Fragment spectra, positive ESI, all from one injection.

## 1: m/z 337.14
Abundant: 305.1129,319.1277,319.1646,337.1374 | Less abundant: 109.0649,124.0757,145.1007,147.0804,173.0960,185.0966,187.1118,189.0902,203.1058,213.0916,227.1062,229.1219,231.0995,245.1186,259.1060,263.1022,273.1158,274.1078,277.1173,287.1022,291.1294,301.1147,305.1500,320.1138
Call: Low-mass fragments fit 145.1007 C11H13+, 124.0757 C7H10NO+, 109.0649 C7H9O+. Retention time: 209 s.

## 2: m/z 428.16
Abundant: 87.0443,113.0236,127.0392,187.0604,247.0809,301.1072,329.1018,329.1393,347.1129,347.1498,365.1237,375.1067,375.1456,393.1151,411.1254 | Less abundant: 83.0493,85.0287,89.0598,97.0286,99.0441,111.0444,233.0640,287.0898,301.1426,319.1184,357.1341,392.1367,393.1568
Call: Likely metal adduct ion. This scan alone may not settle the call. Retention time: 211 s.

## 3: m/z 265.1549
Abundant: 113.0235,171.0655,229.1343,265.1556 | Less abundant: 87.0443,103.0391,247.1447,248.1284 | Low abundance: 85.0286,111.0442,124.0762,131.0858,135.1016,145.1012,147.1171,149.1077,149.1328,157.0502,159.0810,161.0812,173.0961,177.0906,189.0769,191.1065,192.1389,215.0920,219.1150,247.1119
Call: Low-mass fragments fit 149.1328 C11H17+, 149.1077 C9H13N2+, 147.1171 C11H15+, 113.0235 C5H5O3+, 111.0442 C6H7O2+, 103.0391 C4H7O3+, 87.0443 C4H7O2+, 85.0286 C4H5O2+. Retention time: 213 s.

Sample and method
Source given for the study: environmental samples
MS platform: Q Exactive
This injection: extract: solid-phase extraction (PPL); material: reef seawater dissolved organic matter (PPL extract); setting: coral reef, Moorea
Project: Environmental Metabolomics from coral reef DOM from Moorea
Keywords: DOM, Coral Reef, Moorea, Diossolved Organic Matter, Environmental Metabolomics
